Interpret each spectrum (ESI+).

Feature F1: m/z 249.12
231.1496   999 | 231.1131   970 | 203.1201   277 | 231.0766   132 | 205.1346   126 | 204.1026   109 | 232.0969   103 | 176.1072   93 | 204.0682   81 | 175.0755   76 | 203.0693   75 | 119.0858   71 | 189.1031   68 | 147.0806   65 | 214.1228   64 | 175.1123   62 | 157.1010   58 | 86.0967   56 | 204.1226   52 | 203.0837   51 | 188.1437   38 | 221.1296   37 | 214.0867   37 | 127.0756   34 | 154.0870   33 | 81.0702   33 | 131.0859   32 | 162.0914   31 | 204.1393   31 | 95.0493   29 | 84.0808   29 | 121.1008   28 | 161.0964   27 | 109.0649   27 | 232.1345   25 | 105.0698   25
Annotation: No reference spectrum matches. No formula scored well. Low-mass fragments fit 119.0858 C9H11+, 86.0967 C5H12N+. RT = 2.2 min

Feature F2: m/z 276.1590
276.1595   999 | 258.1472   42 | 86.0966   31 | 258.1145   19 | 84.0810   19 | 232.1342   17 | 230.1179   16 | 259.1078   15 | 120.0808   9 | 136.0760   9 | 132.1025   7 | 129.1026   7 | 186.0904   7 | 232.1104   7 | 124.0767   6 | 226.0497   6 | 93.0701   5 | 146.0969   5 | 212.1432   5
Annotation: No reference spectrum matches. No formula scored well. Low-mass fragments fit 146.0969 C10H12N+, 136.0760 C8H10NO+, 132.1025 C6H14NO2+, 129.1026 C6H13N2O+, 120.0808 C8H10N+, 93.0701 C7H9+, 86.0966 C5H12N+, 84.0810 C5H10N+. Often a marker: 136.0760 (tyrosine immonium), 120.0808 (phenylalanine immonium), 86.0966 (leucine or isoleucine immonium); isomers are possible. RT = 2.2 min

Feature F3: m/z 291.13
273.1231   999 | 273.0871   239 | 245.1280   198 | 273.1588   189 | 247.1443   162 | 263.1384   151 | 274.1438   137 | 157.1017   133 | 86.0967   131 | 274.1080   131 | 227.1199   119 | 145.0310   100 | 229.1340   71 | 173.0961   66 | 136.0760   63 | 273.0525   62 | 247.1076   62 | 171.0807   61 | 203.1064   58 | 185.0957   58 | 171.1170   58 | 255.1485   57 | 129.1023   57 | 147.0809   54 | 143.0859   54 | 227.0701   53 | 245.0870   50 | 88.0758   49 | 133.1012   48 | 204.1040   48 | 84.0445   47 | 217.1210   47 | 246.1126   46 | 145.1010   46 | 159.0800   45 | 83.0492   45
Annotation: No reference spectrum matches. No formula scored well. Low-mass fragments fit 136.0760 C8H10NO+, 129.1023 C6H13N2O+, 86.0967 C5H12N+. RT = 2.2 min

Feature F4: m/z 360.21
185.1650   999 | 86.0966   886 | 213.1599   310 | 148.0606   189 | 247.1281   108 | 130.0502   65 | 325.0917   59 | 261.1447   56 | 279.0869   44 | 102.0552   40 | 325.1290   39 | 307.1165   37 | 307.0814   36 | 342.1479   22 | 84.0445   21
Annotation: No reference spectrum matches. No formula scored well. Low-mass fragments fit 148.0606 C5H10NO4+, 130.0502 C5H8NO3+, 86.0966 C5H12N+. Often a marker: 86.0966 (leucine or isoleucine immonium); isomers are possible. RT = 2.2 min

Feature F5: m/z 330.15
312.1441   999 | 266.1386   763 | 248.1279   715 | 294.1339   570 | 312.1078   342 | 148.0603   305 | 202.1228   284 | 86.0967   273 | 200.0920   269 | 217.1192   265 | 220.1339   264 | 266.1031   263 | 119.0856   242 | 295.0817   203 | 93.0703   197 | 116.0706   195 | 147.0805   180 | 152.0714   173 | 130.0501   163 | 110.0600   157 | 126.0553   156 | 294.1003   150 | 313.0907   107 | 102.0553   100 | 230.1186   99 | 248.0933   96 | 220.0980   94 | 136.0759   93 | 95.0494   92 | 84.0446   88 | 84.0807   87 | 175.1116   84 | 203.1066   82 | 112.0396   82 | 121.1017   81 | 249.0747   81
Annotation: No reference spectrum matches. No formula scored well. Low-mass fragments fit 148.0603 C5H10NO4+, 136.0759 C8H10NO+, 130.0501 C5H8NO3+, 126.0553 C6H8NO2+, 121.1017 C9H13+, 119.0856 C9H11+, 116.0706 C5H10NO2+, 112.0396 C5H6NO2+, 110.0600 C6H8NO+, 102.0553 C4H8NO2+, 95.0494 C6H7O+, 93.0703 C7H9+, 86.0967 C5H12N+, 84.0807 C5H10N+, 84.0446 C4H6NO+. Often a marker: 86.0967 (leucine or isoleucine immonium); isomers are possible. RT = 2.2 min

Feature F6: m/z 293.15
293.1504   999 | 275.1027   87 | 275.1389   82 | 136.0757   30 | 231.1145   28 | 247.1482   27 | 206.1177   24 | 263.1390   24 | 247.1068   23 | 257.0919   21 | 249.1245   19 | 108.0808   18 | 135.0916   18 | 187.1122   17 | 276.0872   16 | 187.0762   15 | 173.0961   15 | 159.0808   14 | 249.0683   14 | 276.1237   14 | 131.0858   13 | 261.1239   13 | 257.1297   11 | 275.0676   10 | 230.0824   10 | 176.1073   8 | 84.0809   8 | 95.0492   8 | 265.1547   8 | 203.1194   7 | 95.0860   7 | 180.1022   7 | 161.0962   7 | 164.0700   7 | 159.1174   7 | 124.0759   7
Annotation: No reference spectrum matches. No formula scored well. Low-mass fragments fit 159.1174 C12H15+, 136.0757 C8H10NO+, 135.0916 C8H11N2+, 131.0858 C10H11+, 124.0759 C7H10NO+, 108.0808 C7H10N+, 95.0860 C7H11+, 95.0492 C6H7O+, 84.0809 C5H10N+. Often a marker: 136.0757 (tyrosine immonium); isomers are possible. RT = 2.3 min

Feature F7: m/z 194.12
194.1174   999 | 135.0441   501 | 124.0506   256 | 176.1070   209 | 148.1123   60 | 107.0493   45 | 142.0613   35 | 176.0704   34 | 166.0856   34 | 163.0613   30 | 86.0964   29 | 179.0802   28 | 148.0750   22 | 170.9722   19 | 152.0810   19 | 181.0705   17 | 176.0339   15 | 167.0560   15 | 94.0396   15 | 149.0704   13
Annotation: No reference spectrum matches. No formula scored well. Low-mass fragments fit 86.0964 C5H12N+. RT = 2.3 min

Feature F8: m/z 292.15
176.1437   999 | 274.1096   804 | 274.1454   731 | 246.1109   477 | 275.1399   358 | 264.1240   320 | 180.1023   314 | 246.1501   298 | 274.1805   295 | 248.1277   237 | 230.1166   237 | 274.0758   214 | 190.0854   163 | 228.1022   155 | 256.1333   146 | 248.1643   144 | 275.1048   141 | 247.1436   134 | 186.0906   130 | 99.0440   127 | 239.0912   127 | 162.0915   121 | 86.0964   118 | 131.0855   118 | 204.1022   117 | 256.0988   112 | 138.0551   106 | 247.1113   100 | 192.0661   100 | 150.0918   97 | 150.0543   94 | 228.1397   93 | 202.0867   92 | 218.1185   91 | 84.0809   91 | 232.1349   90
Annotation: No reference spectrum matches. No formula scored well. Low-mass fragments fit 150.0918 C9H12NO+, 99.0440 C5H7O2+, 86.0964 C5H12N+, 84.0809 C5H10N+. RT = 2.3 min

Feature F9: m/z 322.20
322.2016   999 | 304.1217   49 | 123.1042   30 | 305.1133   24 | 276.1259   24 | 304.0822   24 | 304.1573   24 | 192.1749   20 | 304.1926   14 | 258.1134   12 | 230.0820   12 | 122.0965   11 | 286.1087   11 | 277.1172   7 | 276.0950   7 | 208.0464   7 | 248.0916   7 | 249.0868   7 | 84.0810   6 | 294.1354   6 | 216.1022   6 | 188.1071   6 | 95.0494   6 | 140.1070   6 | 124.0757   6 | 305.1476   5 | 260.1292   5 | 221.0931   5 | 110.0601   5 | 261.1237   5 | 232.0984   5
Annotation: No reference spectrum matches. No formula scored well. Low-mass fragments fit 140.1070 C8H14NO+, 124.0757 C7H10NO+, 122.0965 C8H12N+, 110.0601 C6H8NO+, 95.0494 C6H7O+, 84.0810 C5H10N+. RT = 2.3 min

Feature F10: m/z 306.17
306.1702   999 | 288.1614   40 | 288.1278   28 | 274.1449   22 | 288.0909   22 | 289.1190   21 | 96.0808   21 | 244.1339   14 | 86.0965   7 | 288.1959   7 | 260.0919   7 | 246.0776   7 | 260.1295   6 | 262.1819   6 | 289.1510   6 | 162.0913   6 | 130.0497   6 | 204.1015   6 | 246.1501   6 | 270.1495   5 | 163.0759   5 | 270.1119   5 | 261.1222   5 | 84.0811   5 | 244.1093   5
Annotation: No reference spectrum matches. No formula scored well. Low-mass fragments fit 130.0497 C5H8NO3+, 96.0808 C6H10N+, 86.0965 C5H12N+, 84.0811 C5H10N+. Often a marker: 86.0965 (leucine or isoleucine immonium); isomers are possible. RT = 2.3 min

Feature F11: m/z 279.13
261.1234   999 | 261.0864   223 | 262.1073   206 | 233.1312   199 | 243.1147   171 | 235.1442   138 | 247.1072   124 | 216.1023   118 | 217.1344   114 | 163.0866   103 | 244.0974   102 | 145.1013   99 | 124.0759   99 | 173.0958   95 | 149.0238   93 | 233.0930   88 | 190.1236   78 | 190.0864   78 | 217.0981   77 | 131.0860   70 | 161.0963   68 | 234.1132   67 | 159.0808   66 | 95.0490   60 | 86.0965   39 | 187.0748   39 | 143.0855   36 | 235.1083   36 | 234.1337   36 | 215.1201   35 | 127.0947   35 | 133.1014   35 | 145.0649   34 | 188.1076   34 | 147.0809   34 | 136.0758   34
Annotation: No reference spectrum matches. No formula scored well. Low-mass fragments fit 124.0759 C7H10NO+, 95.0490 C6H7O+. RT = 2.3 min

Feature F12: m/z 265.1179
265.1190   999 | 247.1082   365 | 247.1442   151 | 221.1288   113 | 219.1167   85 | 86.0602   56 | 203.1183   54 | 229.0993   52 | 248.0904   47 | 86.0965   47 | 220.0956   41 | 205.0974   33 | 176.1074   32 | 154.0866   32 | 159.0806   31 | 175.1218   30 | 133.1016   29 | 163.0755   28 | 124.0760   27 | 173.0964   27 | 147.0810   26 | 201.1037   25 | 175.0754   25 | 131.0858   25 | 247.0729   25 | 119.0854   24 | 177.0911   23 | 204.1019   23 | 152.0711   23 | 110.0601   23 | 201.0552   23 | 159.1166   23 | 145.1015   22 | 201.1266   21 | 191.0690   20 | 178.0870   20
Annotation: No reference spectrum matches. No formula scored well. Low-mass fragments fit 159.1166 C12H15+, 154.0866 C8H12NO2+, 152.0711 C8H10NO2+, 131.0858 C10H11+, 124.0760 C7H10NO+, 119.0854 C9H11+, 110.0601 C6H8NO+, 86.0965 C5H12N+, 86.0602 C4H8NO+. RT = 2.3 min

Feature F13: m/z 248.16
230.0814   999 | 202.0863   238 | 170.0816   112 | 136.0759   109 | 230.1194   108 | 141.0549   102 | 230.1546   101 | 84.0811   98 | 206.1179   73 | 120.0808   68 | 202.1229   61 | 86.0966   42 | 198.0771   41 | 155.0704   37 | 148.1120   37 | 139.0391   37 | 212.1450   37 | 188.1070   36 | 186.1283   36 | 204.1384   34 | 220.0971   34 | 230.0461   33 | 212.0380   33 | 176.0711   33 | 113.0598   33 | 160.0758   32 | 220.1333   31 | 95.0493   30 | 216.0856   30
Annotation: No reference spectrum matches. No formula scored well. Low-mass fragments fit 84.0811 C5H10N+. RT = 2.3 min

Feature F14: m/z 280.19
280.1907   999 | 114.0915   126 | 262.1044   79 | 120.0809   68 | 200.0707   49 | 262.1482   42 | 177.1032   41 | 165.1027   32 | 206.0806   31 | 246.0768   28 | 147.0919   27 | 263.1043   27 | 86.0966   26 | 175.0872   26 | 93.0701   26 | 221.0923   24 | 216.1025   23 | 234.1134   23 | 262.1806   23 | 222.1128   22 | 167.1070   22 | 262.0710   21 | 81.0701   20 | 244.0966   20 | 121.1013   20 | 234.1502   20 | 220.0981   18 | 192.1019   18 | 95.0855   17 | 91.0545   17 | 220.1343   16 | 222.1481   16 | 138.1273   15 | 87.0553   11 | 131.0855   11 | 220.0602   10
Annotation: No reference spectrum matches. No formula scored well. Low-mass fragments fit 167.1070 C10H15O2+, 138.1273 C9H16N+, 131.0855 C10H11+, 121.1013 C9H13+, 120.0809 C8H10N+, 114.0915 C6H12NO+, 95.0855 C7H11+, 93.0701 C7H9+, 91.0545 C7H7+, 87.0553 C3H7N2O+, 86.0966 C5H12N+, 81.0701 C6H9+. Often a marker: 120.0809 (phenylalanine immonium), 86.0966 (leucine or isoleucine immonium); isomers are possible. RT = 2.3 min

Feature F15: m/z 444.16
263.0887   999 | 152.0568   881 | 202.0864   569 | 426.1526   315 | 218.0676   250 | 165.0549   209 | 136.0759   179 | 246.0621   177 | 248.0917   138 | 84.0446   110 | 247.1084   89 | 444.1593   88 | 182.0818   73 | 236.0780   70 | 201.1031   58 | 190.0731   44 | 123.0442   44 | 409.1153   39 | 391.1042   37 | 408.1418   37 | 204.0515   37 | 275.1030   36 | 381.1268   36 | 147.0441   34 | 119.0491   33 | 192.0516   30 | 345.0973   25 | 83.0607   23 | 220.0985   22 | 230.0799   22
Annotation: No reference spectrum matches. No formula scored well. Low-mass fragments fit 136.0759 C8H10NO+, 84.0446 C4H6NO+. Often a marker: 136.0759 (tyrosine immonium); isomers are possible. RT = 2.4 min

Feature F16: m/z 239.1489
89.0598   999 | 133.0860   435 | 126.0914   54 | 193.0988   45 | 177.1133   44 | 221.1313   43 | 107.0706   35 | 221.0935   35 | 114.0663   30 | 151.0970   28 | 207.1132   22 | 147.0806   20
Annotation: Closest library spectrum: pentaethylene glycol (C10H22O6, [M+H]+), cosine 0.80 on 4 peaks; too weak to name it. No formula scored well. Low-mass fragments fit 126.0914 C7H12NO+, 89.0598 C4H9O2+. Often a marker: 89.0598 (polyethylene glycol unit); isomers are possible. RT = 2.4 min

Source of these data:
Source given for the study: environmental samples
Acquired on: Q Exactive
Sample metadata: extract: PPL solid-phase extraction, methanol elution; material: seawater dissolved organic matter; method: C18 reverse phase, positive ESI, Q Exactive; latitude and longitude as deposited: 34.85 N, 121.41 W
Data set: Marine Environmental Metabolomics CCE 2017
